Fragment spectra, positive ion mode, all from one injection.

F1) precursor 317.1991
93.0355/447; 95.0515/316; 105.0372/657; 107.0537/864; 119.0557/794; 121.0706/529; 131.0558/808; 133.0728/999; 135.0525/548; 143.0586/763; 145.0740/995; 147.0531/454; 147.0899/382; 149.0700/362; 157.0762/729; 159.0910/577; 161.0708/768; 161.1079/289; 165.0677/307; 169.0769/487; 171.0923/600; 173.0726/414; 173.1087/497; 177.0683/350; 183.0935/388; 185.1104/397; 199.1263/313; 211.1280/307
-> By mass alone: 171.0923 C11H11N2+, 161.1079 C10H13N2+, 157.0762 C10H9N2+. Elutes at 5.9 min.

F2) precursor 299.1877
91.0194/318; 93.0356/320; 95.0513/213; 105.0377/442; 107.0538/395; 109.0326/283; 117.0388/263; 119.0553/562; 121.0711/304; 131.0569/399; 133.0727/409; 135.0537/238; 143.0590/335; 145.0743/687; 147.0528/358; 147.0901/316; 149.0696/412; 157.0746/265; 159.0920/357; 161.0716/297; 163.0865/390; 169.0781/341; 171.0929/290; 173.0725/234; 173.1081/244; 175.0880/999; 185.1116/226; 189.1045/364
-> Not annotated. Elutes at 5.9 min.

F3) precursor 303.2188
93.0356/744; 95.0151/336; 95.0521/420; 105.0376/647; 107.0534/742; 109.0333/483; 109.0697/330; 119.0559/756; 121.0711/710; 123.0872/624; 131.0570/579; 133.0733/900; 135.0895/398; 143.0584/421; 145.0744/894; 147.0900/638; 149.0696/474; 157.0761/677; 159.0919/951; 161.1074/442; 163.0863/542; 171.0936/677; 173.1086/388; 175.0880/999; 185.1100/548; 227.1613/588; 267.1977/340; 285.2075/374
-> Losses from the precursor: H2O to 285.2075, 2 H2O to 267.1977. By mass alone: 161.1074 C10H13N2+, 157.0761 C10H9N2+. Elutes at 5.9 min.

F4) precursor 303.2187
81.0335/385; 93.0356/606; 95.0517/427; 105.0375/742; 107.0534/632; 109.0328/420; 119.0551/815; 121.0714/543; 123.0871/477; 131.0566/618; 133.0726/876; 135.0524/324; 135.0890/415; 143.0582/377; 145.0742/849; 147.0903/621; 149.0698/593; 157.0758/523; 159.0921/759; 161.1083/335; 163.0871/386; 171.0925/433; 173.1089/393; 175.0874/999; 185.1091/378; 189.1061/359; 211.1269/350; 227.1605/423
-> By mass alone: 157.0758 C10H9N2+, 81.0335 C5H5O+. Elutes at 6.0 min.

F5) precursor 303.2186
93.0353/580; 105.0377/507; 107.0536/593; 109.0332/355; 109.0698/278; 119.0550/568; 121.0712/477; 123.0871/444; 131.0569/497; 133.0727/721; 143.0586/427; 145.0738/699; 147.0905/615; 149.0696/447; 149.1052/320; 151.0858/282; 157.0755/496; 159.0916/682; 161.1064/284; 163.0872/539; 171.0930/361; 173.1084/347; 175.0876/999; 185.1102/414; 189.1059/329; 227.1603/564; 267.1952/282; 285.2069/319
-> Losses from the precursor: H2O to 285.2069. By mass alone: 157.0755 C10H9N2+. Elutes at 6.0 min.

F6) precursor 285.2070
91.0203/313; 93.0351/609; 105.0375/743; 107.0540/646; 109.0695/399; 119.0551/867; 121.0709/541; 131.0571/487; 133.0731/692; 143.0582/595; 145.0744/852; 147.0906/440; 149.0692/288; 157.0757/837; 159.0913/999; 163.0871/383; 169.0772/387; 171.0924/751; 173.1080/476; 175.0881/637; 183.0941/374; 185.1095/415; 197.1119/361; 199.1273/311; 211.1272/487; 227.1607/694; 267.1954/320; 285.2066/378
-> Losses from the precursor: H2O to 267.1954. By mass alone: 157.0757 C10H9N2+. Elutes at 6.1 min.

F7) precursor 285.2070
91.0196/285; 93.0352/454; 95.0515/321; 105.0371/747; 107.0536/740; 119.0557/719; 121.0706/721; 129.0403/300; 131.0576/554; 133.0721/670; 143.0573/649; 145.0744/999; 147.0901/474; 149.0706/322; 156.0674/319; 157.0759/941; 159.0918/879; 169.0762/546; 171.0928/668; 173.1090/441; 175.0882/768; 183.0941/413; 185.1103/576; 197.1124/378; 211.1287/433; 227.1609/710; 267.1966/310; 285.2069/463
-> Losses from the precursor: H2O to 267.1966. By mass alone: 157.0759 C10H9N2+. Elutes at 6.1 min.

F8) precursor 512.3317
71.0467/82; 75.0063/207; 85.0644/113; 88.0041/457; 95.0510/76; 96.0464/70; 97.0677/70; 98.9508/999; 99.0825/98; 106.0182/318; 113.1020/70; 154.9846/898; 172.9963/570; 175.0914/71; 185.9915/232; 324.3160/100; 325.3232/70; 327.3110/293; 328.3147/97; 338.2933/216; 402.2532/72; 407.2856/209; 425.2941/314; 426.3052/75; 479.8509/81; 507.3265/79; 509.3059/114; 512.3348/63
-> By mass alone: 85.0644 C5H9O+. Elutes at 6.1 min.

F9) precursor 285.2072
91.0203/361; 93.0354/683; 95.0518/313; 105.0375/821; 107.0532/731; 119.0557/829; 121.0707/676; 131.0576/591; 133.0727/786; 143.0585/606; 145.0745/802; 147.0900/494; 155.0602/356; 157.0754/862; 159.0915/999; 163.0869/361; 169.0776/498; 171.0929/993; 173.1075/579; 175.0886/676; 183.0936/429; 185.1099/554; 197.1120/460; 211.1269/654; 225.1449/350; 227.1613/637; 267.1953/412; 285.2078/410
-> Losses from the precursor: H2O to 267.1953. By mass alone: 173.1075 C11H13N2+. Elutes at 6.2 min.

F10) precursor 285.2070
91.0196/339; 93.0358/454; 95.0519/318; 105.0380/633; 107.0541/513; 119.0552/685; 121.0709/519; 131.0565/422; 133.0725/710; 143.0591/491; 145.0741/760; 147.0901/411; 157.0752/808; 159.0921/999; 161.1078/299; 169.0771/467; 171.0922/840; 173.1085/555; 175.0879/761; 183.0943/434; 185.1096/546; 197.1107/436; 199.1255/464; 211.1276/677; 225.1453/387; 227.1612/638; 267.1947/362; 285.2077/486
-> Losses from the precursor: H2O to 267.1947. By mass alone: 171.0922 C11H11N2+, 161.1078 C10H13N2+. Elutes at 6.2 min.

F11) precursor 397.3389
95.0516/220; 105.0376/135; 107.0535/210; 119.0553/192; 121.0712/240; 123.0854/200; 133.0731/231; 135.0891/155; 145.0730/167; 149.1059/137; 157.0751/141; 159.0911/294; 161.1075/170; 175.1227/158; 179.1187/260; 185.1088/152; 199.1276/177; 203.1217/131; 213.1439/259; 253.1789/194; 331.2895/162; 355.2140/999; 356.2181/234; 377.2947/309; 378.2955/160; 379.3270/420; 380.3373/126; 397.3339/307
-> Losses from the precursor: H2O to 379.3270. By mass alone: 161.1075 C10H13N2+. Elutes at 6.2 min.

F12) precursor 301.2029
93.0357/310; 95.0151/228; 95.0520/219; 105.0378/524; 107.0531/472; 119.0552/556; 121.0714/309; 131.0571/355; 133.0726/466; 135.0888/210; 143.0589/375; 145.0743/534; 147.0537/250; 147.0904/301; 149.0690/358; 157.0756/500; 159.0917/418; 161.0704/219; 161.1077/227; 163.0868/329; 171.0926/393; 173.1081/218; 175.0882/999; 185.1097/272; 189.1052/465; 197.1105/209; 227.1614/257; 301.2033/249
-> By mass alone: 161.1077 C10H13N2+, 157.0756 C10H9N2+. Elutes at 6.2 min.

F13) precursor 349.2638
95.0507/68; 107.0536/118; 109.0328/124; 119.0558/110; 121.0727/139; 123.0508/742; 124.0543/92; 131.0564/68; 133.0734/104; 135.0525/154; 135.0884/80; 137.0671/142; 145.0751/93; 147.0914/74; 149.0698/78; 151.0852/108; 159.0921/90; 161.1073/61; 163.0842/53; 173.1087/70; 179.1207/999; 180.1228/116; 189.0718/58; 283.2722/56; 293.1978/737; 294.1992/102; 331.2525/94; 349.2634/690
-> By mass alone: 161.1073 C10H13N2+, 147.0914 C9H11N2+. Elutes at 6.3 min.

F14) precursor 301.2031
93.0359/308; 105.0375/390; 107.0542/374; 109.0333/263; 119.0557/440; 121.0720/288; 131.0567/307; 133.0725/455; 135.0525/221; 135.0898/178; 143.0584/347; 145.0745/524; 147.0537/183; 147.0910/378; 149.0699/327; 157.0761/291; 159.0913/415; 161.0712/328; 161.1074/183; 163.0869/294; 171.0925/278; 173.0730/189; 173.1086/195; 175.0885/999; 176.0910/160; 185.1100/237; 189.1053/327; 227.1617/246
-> By mass alone: 161.1074 C10H13N2+, 157.0761 C10H9N2+. Elutes at 6.3 min.

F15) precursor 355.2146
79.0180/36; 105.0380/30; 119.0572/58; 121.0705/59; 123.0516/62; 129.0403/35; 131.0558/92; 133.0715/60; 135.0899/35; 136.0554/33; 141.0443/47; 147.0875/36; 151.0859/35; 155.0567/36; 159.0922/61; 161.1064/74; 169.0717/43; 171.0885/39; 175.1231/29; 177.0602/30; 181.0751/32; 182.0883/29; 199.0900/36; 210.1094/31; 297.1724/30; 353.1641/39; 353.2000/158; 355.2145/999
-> By mass alone: 169.0717 C6H9N4O2+, 141.0443 C9H5N2+, 79.0180 C5H3O+. Elutes at 6.3 min.

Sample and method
Organism or sample type: Sarcophyton trocheliophorum
Instrument: maXis
Latitude and longitude as deposited: 7.70 N, 134.56 E
Material: soft coral crude extract
Method: C18 reverse phase, ESI positive, maXis
Extract: dichloromethane-methanol (1:1)
Data set: Sarcophyton coral samples from Palau
Accession: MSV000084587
